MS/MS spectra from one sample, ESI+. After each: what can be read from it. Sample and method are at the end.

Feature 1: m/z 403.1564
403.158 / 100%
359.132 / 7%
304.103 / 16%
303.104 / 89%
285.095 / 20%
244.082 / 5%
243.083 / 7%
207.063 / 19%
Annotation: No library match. Formula: undetermined. tR 3.3 min.

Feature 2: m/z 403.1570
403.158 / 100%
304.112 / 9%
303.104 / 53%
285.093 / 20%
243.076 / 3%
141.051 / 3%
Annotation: Tentative composition C21H24NO7+. What was isolated is the M+1 isotope of that ion. tR 3.5 min.

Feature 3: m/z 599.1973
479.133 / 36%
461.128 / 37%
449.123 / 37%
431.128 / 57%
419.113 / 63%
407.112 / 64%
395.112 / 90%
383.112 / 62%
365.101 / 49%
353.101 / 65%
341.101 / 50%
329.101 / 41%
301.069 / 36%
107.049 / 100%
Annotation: [M+H]+ of C27H34O15, probably Phloretin + C-Hex, C-Hex, O=C(CCc1ccc(O)cc1)c1c(O)c(C2OC(CO)C(O)C(O)C2O)c(O)c(C2OC(CO)C(O)C(O)C2O)c1O. Likely class: Linear 1,3-diarylpropanoids. tR 3.8 min.
Peak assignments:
- 107.049: C7H7O+ hydroxybenzyl
- 301.069: C16H13O6+
- 329.101: C18H17O6+
- 341.101: C19H17O6+
- 419.113: C24H19O7+
- 449.123: C25H21O8+
- 461.128: C19H25O13+
- 479.133: C26H23O9+
Chance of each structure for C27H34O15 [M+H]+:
- Phloretin + C-Hex, C-Hex, O=C(CCc1ccc(O)cc1)c1c(O)c(C2OC(CO)C(O)C(O)C2O)c(O)c(C2OC(CO)C(O)C(O)C2O)c1O, p=0.76
- O=C(CCc1cc(C2OC(CO)C(O)C(O)C2O)c(O)c(C2OC(CO)C(O)C(O)C2O)c1)c1c(O)cc(O)cc1O, p=0.04
- none of these, p=0.20

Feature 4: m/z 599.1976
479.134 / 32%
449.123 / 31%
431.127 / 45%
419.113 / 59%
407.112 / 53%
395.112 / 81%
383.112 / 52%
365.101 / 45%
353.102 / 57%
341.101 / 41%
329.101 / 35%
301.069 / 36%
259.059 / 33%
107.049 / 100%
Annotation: [M+H]+ of C27H34O15, probably Phloretin + C-Hex, C-Hex, O=C(CCc1ccc(O)cc1)c1c(O)c(C2OC(CO)C(O)C(O)C2O)c(O)c(C2OC(CO)C(O)C(O)C2O)c1O. Likely class: Linear 1,3-diarylpropanoids. tR 3.8 min.
Peak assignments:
- 107.049: C7H7O+ hydroxybenzyl
- 259.059: C14H11O5+
- 301.069: C16H13O6+
- 329.101: C18H17O6+
- 341.101: C19H17O6+
- 419.113: C24H19O7+
- 449.123: C25H21O8+
Chance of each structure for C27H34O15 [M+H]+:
- Phloretin + C-Hex, C-Hex, O=C(CCc1ccc(O)cc1)c1c(O)c(C2OC(CO)C(O)C(O)C2O)c(O)c(C2OC(CO)C(O)C(O)C2O)c1O, p=0.76
- O=C(CCc1cc(C2OC(CO)C(O)C(O)C2O)c(O)c(C2OC(CO)C(O)C(O)C2O)c1)c1c(O)cc(O)cc1O, p=0.04
- none of these, p=0.20

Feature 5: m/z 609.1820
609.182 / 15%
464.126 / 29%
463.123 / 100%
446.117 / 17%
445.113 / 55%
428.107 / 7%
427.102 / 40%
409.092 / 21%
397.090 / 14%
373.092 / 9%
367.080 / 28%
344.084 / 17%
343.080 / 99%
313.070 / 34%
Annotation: [M+H]+ of C28H32O15; a weak lead is Diosmetin 8-C-(2''-rhamnosylglucoside), COc1ccc(-c2cc(=O)c3c(O)cc(O)c(C4OC(CO)C(O)C(O)C4OC4OC(C)C(O)C(O)C4O)c3o2)cc1O or something close to it. Likely class: Flavonoids. tR 3.8 min.
Peak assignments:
- 313.070: C17H13O6+
- 343.080: C18H15O7+
- 367.080: C20H15O7+
- 397.090: C21H17O8+
- 427.102: C22H19O9+
- 445.113: C22H21O10+
- 463.123: C22H23O11+
- 609.182: C28H33O15+ (precursor)

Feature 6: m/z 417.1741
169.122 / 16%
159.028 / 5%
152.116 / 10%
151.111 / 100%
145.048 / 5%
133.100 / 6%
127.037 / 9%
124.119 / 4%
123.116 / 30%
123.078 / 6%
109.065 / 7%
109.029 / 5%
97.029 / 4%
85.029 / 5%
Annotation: C19H29O10+; most likely C19H28O10 as [M+H]+. No structure assigned. tR 3.8 min.
Peak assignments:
- 97.029: C5H5O2+
- 109.065: C7H9O+
- 123.116: C9H15+
- 133.100: C10H13+
- 145.048: C6H9O4+
- 151.111: C10H15O+
- 159.028: C6H7O5+
- 169.122: C10H17O2+

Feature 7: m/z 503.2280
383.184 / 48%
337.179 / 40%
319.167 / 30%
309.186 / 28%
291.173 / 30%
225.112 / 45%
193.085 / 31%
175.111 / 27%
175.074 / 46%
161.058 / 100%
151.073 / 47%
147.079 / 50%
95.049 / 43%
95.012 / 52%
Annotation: C27H35O9+; most likely C27H34O9 as [M+H]+. No structure assigned. tR 4.0 min.
Peak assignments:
- 95.012: C5H3O2+
- 95.049: C6H7O+
- 161.058: C10H9O2+
- 175.074: C11H11O2+
- 175.111: C12H15O+
- 193.085: C11H13O3+
- 225.112: C12H17O4+
- 291.173: C21H23O+
- 319.167: C22H23O2+
- 337.179: C22H25O3+
- 383.184: C23H27O5+

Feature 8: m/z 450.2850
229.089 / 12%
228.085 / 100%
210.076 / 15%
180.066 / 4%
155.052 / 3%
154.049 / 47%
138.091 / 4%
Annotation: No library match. Ranked ion formulas (unconfirmed): C22H44NO6S+, score 0.15. tR 4.6 min.

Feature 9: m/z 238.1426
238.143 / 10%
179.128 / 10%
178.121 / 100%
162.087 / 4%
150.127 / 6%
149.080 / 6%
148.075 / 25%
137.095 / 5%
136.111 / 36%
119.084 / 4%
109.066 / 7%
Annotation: C13H20NO3+; most likely C13H19NO3 as [M+H]+. No structure assigned. tR 5.4 min.
Peak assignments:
- 136.111: C9H14N+
- 137.095: C9H13O+
- 148.075: C9H10NO+ loss of C4H10O2
- 150.127: C10H16N+ loss of C3H4O3
- 178.121: C11H16NO+ loss of C2H4O2
- 238.143: C13H20NO3+ (precursor)

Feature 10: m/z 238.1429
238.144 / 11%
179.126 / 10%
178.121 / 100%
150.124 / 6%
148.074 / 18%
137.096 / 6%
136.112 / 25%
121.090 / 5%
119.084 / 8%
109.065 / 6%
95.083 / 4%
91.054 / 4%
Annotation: C13H20NO3+; most likely C13H19NO3 as [M+H]+. No structure assigned. tR 5.5 min.
Peak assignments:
- 91.054: C7H7+
- 109.065: C7H9O+
- 136.112: C9H14N+
- 137.096: C9H13O+
- 148.074: C9H10NO+ loss of C4H10O2
- 178.121: C11H16NO+ loss of C2H4O2
- 238.144: C13H20NO3+ (precursor)

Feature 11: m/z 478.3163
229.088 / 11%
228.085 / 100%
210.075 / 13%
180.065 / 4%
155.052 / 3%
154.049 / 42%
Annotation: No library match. Ranked ion formulas (unconfirmed): C27H44NO6+, score 0.50; C24H48NO6S+, score 0.30. Under C27H44NO6+: fragment formulas: 228.085 C10H14NO5+, 210.075 C10H12NO4+, 180.065 C9H10NO3+, 154.049 C7H8NO3+. tR 5.7 min.

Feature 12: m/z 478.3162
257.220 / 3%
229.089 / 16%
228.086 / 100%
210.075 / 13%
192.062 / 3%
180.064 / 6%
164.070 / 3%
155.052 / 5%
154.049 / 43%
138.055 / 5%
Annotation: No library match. Ranked ion formulas (unconfirmed): C27H44NO6+, score 0.39. tR 5.7 min.

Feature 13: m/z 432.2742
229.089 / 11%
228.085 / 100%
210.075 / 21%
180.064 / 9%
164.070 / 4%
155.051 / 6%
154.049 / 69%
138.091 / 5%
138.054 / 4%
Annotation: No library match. Ranked ion formulas (unconfirmed): C25H38NO5+, score 0.72; C22H42NO5S+, score 0.09. Under C25H38NO5+: fragment formulas: 228.085 C10H14NO5+, 210.075 C10H12NO4+, 180.064 C9H10NO3+, 164.070 C9H10NO2+, 154.049 C7H8NO3+, 138.091 C8H12NO+, 138.054 C7H8NO2+. tR 5.8 min.

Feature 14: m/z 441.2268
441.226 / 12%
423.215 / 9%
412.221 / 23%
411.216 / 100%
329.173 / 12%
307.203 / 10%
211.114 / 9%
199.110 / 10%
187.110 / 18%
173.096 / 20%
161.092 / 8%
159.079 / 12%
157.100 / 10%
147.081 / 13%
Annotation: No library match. Formula: undetermined. Neutral losses: CH2O to 411.216. Low-mass fragments fit 157.100 C12H13+. tR 6.0 min.

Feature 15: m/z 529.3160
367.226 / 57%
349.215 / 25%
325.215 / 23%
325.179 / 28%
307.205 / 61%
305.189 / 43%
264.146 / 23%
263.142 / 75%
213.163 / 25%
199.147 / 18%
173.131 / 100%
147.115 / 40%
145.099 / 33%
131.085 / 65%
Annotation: Tentative composition C31H45O7+. tR 7.0 min.
Peak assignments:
- 131.085: C10H11+
- 145.099: C11H13+
- 147.115: C11H15+
- 173.131: C13H17+
- 199.147: C15H19+
- 213.163: C16H21+
- 263.142: C19H19O+
- 305.189: C22H25O+
- 307.205: C22H27O+
- 325.179: C21H25O3+
- 325.215: C22H29O2+
- 349.215: C24H29O2+
- 367.226: C24H31O3+

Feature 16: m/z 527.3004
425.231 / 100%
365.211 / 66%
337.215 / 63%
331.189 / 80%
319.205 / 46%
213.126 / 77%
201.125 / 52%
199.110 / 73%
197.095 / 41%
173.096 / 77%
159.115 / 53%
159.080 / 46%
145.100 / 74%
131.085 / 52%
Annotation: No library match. Ranked ion formulas (unconfirmed): C31H43O7+, score 0.51. Under C31H43O7+: main product ions: 425.231 C26H33O5+, 365.211 C24H29O3+, 337.215 C23H29O2+, 331.189 C20H27O4+, 319.205 C23H27O+, 213.126 C15H17O+, 201.125 C14H17O+, 199.110 C14H15O+, 197.095 C14H13O+, 173.096 C12H13O+, 159.080 C11H11O+, 145.100 C11H13+, 131.085 C10H11+. tR 7.2 min.

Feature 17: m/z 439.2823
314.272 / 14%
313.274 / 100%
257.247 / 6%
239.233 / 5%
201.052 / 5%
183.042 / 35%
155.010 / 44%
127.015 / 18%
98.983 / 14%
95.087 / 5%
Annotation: The ion is C21H44O7P+. Likely class: Glycerophospholipids. tR 7.8 min.
Peak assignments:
- 98.983: H4O4P+
- 127.015: C2H8O4P+
- 155.010: C3H8O5P+
- 183.042: C5H12O5P+
- 257.247: C16H33O2+

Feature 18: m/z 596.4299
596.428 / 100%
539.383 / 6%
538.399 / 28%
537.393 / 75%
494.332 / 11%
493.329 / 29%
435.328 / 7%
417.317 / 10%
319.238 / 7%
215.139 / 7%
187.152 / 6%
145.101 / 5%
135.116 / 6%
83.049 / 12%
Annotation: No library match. Formula: undetermined. Low-mass fragments fit 145.101 C11H13+, 135.116 C10H15+, 83.049 C5H7O+. tR 8.0 min.

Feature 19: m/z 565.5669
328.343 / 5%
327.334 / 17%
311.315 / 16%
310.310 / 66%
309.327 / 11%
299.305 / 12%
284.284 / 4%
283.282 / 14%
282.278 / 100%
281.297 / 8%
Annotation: [M+H]+ of C36H72N2O2; a weak lead is N-[2-(hexadecanoylamino)ethyl]octadecanamide, CCCCCCCCCCCCCCCCCC(=O)NCCNC(=O)CCCCCCCCCCCCCCC or something close to it. Likely class: Fatty Acyls. tR 8.9 min.
Peak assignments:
- 282.278: C18H36NO+
- 299.305: C18H39N2O+
- 310.310: C20H40NO+
- 327.334: C20H43N2O+
Chance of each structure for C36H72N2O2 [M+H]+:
- N-[2-(hexadecanoylamino)ethyl]octadecanamide, CCCCCCCCCCCCCCCCCC(=O)NCCNC(=O)CCCCCCCCCCCCCCC, p=0.43
- none of these, p=0.57

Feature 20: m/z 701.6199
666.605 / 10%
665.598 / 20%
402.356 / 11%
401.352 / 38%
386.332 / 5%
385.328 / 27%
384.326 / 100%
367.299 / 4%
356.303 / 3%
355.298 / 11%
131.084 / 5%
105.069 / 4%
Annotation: Tentative composition C44H81N2O4+. Likely class: Fatty Acyls. tR 9.6 min.
Peak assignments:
- 131.084: C10H11+
- 355.298: C25H39O+
- 384.326: C26H42NO+
- 401.352: C26H45N2O+
- 665.598: C44H77N2O2+ loss of 2 H2O
Chance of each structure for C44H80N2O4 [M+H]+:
- CCCCCCC(O)CCCCCCCCCCC(=O)NCc1cccc(CNC(=O)CCCCCCCCCCC(O)CCCCCC)c1, p=0.28
- CCCCCCC(O)CCCCCCCCCCC(=O)NCc1ccc(CNC(=O)CCCCCCCCCCC(O)CCCCCC)cc1, p=0.17
- CCCCCCCC(O)CCCCCCCCCC(=O)NCc1cccc(CNC(=O)CCCCCCCCCC(O)CCCCCCC)c1, p=0.03
- none of these, p=0.52

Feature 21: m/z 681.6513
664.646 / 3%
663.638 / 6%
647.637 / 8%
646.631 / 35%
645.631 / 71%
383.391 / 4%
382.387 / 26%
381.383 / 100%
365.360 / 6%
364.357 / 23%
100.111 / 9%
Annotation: [M+H]+ of C42H84N2O4; a weak lead is CCCCCCC(O)CCCCCCCCCCC(=O)NCCCCCCNC(=O)CCCCCCCCCCC(O)CCCCCC or something close to it. Likely class: Fatty Acyls. tR 9.6 min.
Peak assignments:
- 100.111: C6H14N+
- 364.357: C24H46NO+
- 381.383: C24H49N2O+
- 663.638: C42H83N2O3+ loss of H2O
Chance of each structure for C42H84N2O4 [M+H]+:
- CCCCCCC(O)CCCCCCCCCCC(=O)NCCCCCCNC(=O)CCCCCCCCCCC(O)CCCCCC, p=0.51
- CCCCCCCCC(O)CCCCCCCCC(=O)NCCCCCCNC(=O)CCCCCCCCC(O)CCCCCCCC, p=0.04
- none of these, p=0.45

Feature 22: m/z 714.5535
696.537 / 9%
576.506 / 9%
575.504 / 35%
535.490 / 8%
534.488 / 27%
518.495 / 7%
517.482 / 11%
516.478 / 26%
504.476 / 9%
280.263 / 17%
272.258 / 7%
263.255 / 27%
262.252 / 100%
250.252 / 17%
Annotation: A weak lead: HexCer 34:2;O3, C40H75NO9, [M+H]+. tR 9.9 min.
Peak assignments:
- 250.252: C17H32N+
- 262.252: C18H32N+
- 272.258: C16H34NO2+
- 280.263: C18H34NO+
- 504.476: C33H62NO2+
- 534.488: C34H64NO3+
- 696.537: C40H74NO8+ loss of H2O

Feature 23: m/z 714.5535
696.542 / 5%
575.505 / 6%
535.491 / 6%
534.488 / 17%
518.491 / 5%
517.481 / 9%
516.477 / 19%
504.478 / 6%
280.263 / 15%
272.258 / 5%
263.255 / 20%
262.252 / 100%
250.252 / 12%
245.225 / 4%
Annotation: A weak lead: HexCer 34:2;O3, C40H75NO9, [M+H]+. tR 9.9 min.
Peak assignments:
- 250.252: C17H32N+
- 262.252: C18H32N+
- 272.258: C16H34NO2+
- 280.263: C18H34NO+
- 504.478: C33H62NO2+
- 516.477: C34H62NO2+
- 518.491: C34H64NO2+
- 534.488: C34H64NO3+

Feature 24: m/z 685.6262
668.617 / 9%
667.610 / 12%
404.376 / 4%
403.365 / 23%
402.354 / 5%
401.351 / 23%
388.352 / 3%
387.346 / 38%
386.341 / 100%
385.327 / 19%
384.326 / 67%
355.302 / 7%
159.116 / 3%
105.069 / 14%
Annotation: Tentative composition C44H81N2O3+. tR 11.1 min.
Peak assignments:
- 105.069: C8H9+
- 384.326: C26H42NO+
- 386.341: C26H44NO+
- 401.351: C26H45N2O+
- 403.365: C26H47N2O+
- 667.610: C44H79N2O2+ loss of H2O
Chance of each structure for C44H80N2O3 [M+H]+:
- CCCCCCCCCCCCCCCCCC(=O)NCc1cccc(CNC(=O)CCCCCCCCCCC(O)CCCCCC)c1, p=0.26
- none of these, p=0.74

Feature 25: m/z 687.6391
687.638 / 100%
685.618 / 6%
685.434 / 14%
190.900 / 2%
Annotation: The ion is C42H84N2NaO3+. Another ion of the same compound would help confirm this. tR 11.3 min.

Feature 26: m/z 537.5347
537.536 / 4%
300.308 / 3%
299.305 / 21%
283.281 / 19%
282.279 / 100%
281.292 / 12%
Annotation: [M+H]+ of C34H68N2O2; a weak lead is N-[2-(hexadecanoylamino)ethyl]hexadecanamide, CCCCCCCCCCCCCCCC(=O)NCCNC(=O)CCCCCCCCCCCCCCC or something close to it. Likely class: Fatty Acyls. tR 12.0 min.
Peak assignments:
- 281.292: C18H37N2+
- 282.279: C18H36NO+
- 299.305: C18H39N2O+
- 537.536: C34H69N2O2+ (precursor)
Chance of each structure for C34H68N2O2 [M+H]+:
- N-[2-(hexadecanoylamino)ethyl]hexadecanamide, CCCCCCCCCCCCCCCC(=O)NCCNC(=O)CCCCCCCCCCCCCCC, p=0.68
- none of these, p=0.32

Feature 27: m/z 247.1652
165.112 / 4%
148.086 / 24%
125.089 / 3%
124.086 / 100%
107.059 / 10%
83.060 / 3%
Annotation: Tentative composition C12H19N6+. tR 13.2 min.
Peak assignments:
- 107.059: C6H7N2+
- 124.086: C6H10N3+
- 148.086: C8H10N3+ loss of C4H9N3
- 165.112: C8H13N4+ loss of C4H6N2

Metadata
Source given for the study: food metagenome
Mass spectrometer: maXis
Food category: food_source_plant
Extract: ethanol-water (19:1)
Method: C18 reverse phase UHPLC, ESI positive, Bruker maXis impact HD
Setting: solid material, frozen
Material: Kumquat_peel
Project: GFOP - Food - Beverage - Data set 1
